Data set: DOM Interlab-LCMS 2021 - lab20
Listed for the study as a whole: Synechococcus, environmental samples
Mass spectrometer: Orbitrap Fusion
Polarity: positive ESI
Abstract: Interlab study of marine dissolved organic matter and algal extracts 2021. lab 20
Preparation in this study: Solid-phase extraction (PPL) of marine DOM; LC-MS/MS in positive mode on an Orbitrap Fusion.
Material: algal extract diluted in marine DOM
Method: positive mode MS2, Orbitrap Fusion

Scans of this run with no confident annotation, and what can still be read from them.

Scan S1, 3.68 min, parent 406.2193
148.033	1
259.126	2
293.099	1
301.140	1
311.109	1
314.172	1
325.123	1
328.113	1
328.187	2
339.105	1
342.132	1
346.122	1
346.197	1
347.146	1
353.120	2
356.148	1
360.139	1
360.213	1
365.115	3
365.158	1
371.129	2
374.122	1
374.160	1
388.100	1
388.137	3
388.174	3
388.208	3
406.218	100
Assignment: Losses from the precursor: H2O to 388.208, CH2O2 to 360.213, C3H9N to 347.146, C2H4O2 to 346.197.

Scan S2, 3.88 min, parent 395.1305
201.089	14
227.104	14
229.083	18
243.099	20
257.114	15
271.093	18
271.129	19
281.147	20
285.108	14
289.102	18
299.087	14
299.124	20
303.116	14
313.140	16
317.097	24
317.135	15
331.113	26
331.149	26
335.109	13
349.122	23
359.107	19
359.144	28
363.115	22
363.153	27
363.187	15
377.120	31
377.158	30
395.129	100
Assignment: Ion formula probably C19H23O9+. Another ion of the same compound would help confirm this.

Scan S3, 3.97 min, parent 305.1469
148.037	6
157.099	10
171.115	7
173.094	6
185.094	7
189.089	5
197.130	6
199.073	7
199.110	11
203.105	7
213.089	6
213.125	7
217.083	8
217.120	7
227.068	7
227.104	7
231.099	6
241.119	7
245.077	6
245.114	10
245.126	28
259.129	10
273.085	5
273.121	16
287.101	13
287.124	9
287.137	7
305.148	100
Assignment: Ion formula probably C16H21N2O4+. Confidence 0.57.
Peaks: m/z 148.037 C8H6NO2+; m/z 157.099 C12H13+; m/z 171.115 C13H15+; m/z 173.094 C12H13O+; m/z 185.094 C13H13O+; m/z 189.089 C12H13O2+; m/z 197.130 C15H17+; m/z 199.073 C13H11O2+; m/z 199.110 C14H15O+; m/z 203.105 C13H15O2+; m/z 213.089 C14H13O2+ loss of C2H8N2O2; m/z 213.125 C15H17O+ loss of CH4N2O3; m/z 217.083 C13H13O3+ loss of C3H8N2O; m/z 217.120 C14H17O2+ loss of C2H4N2O2; m/z 227.068 C14H11O3+ loss of C2H10N2O; m/z 227.104 C15H15O2+ loss of CH6N2O2; m/z 231.099 C14H15O3+ loss of C2H6N2O; m/z 245.114 C15H17O3+ loss of CH4N2O; m/z 245.126 C14H17N2O2+ loss of C2H4O2; m/z 273.121 C15H17N2O3+ loss of CH4O; m/z 305.148 C16H21N2O4+ precursor

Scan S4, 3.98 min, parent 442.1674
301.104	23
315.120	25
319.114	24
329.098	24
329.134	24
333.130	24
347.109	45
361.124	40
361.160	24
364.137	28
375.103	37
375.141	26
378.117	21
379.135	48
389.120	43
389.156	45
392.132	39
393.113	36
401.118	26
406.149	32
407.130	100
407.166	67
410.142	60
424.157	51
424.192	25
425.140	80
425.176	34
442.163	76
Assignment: Losses from the precursor: NH3 to 425.140, H2O to 424.157, CH4O to 410.142, H2O + NH3 to 407.130.

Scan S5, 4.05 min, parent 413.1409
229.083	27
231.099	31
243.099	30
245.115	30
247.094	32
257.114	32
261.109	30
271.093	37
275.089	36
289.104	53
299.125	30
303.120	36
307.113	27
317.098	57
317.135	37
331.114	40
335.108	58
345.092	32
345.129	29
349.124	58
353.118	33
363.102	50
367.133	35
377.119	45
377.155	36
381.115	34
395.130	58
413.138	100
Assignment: Likely formula C19H24O10 ([M+H]+, ion C19H25O10+). Confidence 0.89.
Peaks: m/z 229.083 C14H13O3+; m/z 231.099 C14H15O3+; m/z 243.099 C15H15O3+; m/z 245.115 C15H17O3+; m/z 247.094 C14H15O4+; m/z 257.114 C16H17O3+; m/z 261.109 C15H17O4+; m/z 271.093 C16H15O4+; m/z 275.089 C15H15O5+; m/z 289.104 C16H17O5+; m/z 299.125 C18H19O4+; m/z 303.120 C17H19O5+; m/z 307.113 C16H19O6+; m/z 317.098 C17H17O6+ loss of C2H8O4; m/z 317.135 C18H21O5+ loss of CH4O5; m/z 331.114 C18H19O6+ loss of CH6O4; m/z 345.092 C18H17O7+ loss of CH8O3; m/z 349.124 C18H21O7+ loss of CH2O2 + H2O; m/z 377.119 C19H21O8+ loss of 2 H2O; m/z 381.115 C18H21O9+ loss of CH4O; m/z 395.130 C19H23O9+ loss of H2O; m/z 413.138 C19H25O10+ precursor

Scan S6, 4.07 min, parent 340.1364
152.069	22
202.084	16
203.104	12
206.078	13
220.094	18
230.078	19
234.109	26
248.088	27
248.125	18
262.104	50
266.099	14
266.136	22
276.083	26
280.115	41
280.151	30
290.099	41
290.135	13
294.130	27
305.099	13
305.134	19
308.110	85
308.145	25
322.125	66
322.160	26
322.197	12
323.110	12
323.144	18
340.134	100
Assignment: Likely formula C16H21NO7 ([M+H]+, ion C16H22NO7+). Confidence 0.70.
Peaks: m/z 152.069 C8H10NO2+; m/z 202.084 C12H12NO2+; m/z 203.104 C13H15O2+; m/z 206.078 C11H12NO3+; m/z 220.094 C12H14NO3+; m/z 230.078 C13H12NO3+; m/z 234.109 C13H16NO3+; m/z 248.088 C13H14NO4+ loss of C3H8O3; m/z 248.125 C14H18NO3+ loss of C2H4O4; m/z 262.104 C14H16NO4+ loss of C2H6O3; m/z 266.099 C13H16NO5+ loss of C3H6O2; m/z 266.136 C14H20NO4+ loss of C2H2O3; m/z 276.083 C14H14NO5+ loss of C2H8O2; m/z 280.115 C14H18NO5+ loss of C2H4O2; m/z 290.099 C15H16NO5+ loss of CH6O2; m/z 294.130 C15H20NO5+ loss of CH2O2; m/z 305.099 C16H17O6+ loss of H2O + NH3; m/z 308.110 C15H18NO6+ loss of CH4O; m/z 322.125 C16H20NO6+ loss of H2O; m/z 340.134 C16H22NO7+ precursor

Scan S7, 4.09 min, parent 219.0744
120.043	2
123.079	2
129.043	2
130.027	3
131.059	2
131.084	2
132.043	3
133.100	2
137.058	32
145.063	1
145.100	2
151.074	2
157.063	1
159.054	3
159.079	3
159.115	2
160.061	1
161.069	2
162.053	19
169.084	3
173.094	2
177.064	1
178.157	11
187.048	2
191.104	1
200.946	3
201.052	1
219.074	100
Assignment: Likely formula C11H10N2O3 ([M+H]+, ion C11H11N2O3+). Confidence 0.72.
Peaks: m/z 120.043 C7H6NO+ loss of C4H5NO2; m/z 123.079 C8H11O+ loss of C3N2O2; m/z 129.043 C8H5N2+ loss of C3H6O3; m/z 131.059 C8H7N2+ loss of C3H4O3; m/z 131.084 C10H11+ loss of CN2O3; m/z 132.043 C8H6NO+ loss of C3H5NO2; m/z 137.058 C8H9O2+ loss of C3H2N2O; m/z 151.074 C9H11O2+ loss of C2N2O; m/z 159.054 C9H7N2O+ loss of C2H4O2; m/z 161.069 C9H9N2O+ loss of C2H2O2; m/z 162.053 C9H8NO2+ loss of C2H3NO; m/z 187.048 C10H7N2O2+ loss of CH4O; m/z 219.074 C11H11N2O3+ precursor
Possible structures for C11H10N2O3 [M+H]+ (probability): COC(=O)Cn1cnc2ccccc2c1=O (0.16); other (0.84)

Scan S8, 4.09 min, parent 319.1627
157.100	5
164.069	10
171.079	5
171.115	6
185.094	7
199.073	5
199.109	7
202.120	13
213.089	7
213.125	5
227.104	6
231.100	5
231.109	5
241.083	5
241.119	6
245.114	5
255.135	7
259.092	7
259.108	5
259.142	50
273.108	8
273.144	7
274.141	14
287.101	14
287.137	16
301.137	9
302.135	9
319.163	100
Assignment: Candidate ion formulas, none certain: C17H23N2O4+ 0.67. Assuming C17H23N2O4+: peaks explained: 302.135 C17H20NO4+, 287.137 C16H19N2O3+, 274.141 C16H20NO3+, 259.142 C15H19N2O2+, 241.119 C16H17O2+, 241.083 C15H13O3+, 231.100 C14H15O3+, 227.104 C15H15O2+, 213.125 C15H17O+, 213.089 C14H13O2+, 202.120 C13H16NO+, 199.109 C14H15O+, 199.073 C13H11O2+, 185.094 C13H13O+, 171.115 C13H15+, 171.079 C12H11O+, 164.069 C9H10NO2+, 157.100 C12H13+. Losses from the precursor: NH3 to 302.135, CH4O to 287.137, CH3NO to 274.141, C2H4O2 to 259.142.

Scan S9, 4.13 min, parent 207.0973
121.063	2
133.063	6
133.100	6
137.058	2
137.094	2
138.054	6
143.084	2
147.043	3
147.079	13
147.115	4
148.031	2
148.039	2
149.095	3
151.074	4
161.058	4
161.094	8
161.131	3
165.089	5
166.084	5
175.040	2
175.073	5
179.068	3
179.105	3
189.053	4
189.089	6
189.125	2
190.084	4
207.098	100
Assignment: The ion is C10H16NaO3+. Another ion of the same compound would help confirm this.

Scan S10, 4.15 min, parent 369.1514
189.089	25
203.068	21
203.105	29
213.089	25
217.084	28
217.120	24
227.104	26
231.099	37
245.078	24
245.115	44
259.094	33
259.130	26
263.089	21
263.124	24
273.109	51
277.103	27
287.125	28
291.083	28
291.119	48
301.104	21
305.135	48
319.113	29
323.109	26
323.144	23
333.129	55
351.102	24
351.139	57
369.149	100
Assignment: Likely formula C18H24O8 ([M+H]+, ion C18H25O8+). Confidence 0.90.
Peaks: m/z 189.089 C12H13O2+; m/z 203.068 C12H11O3+; m/z 203.105 C13H15O2+; m/z 217.084 C13H13O3+; m/z 217.120 C14H17O2+; m/z 227.104 C15H15O2+; m/z 231.099 C14H15O3+; m/z 245.115 C15H17O3+; m/z 259.094 C15H15O4+; m/z 259.130 C16H19O3+; m/z 263.089 C14H15O5+; m/z 273.109 C16H17O4+ loss of C2H8O4; m/z 287.125 C17H19O4+ loss of CH6O4; m/z 291.083 C15H15O6+ loss of C3H10O2; m/z 291.119 C16H19O5+ loss of C2H6O3; m/z 301.104 C17H17O5+ loss of CH8O3; m/z 305.135 C17H21O5+ loss of CH2O2 + H2O; m/z 323.109 C16H19O7+ loss of C2H6O; m/z 333.129 C18H21O6+ loss of 2 H2O; m/z 369.149 C18H25O8+ precursor

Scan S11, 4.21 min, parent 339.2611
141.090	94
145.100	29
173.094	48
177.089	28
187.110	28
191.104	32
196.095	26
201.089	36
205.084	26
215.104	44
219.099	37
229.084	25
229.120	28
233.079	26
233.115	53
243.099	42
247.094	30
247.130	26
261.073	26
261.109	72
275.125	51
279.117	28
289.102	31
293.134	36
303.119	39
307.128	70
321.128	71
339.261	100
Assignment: By mass alone: 141.090 C8H13O2+.

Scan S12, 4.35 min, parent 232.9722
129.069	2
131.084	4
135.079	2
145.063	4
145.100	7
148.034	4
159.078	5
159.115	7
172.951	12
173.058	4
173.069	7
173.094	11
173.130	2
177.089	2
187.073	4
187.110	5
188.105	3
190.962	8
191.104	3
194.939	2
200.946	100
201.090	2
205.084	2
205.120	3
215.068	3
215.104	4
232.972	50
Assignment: Losses from the precursor: CH4O to 200.946, C2H4O2 to 172.951.

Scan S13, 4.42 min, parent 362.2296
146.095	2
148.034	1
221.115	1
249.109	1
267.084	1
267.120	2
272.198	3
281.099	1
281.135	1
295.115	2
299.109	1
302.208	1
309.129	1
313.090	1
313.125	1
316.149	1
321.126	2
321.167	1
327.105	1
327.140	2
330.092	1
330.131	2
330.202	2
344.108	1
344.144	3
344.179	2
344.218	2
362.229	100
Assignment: Ion formula probably C21H32NO4+.

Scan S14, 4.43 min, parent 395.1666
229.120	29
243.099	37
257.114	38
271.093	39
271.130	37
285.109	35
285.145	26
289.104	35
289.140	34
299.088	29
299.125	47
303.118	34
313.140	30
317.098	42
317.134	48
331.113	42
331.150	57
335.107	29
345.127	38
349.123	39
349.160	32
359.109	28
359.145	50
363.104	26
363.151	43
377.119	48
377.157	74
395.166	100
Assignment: Likely formula C20H26O8 ([M+H]+, ion C20H27O8+). Confidence 0.94.
Peaks: m/z 229.120 C15H17O2+; m/z 243.099 C15H15O3+; m/z 257.114 C16H17O3+; m/z 271.130 C17H19O3+; m/z 285.109 C17H17O4+; m/z 285.145 C18H21O3+; m/z 289.104 C16H17O5+; m/z 289.140 C17H21O4+; m/z 299.088 C17H15O5+ loss of C3H12O3; m/z 299.125 C18H19O4+ loss of C2H8O4; m/z 313.140 C19H21O4+ loss of CH6O4; m/z 317.098 C17H17O6+ loss of C3H10O2; m/z 331.113 C18H19O6+ loss of C2H8O2; m/z 331.150 C19H23O5+ loss of CH2O2 + H2O; m/z 359.145 C20H23O6+ loss of 2 H2O; m/z 395.166 C20H27O8+ precursor

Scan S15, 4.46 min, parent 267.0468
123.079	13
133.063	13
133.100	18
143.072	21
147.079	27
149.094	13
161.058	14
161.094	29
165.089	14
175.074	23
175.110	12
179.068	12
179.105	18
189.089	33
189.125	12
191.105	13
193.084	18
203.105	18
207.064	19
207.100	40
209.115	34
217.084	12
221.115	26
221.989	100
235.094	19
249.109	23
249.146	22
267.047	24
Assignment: Likely formula C12H15BrN2 ([M+H]+, ion C12H16BrN2+). Much of the strong signal is not assigned to this ion.
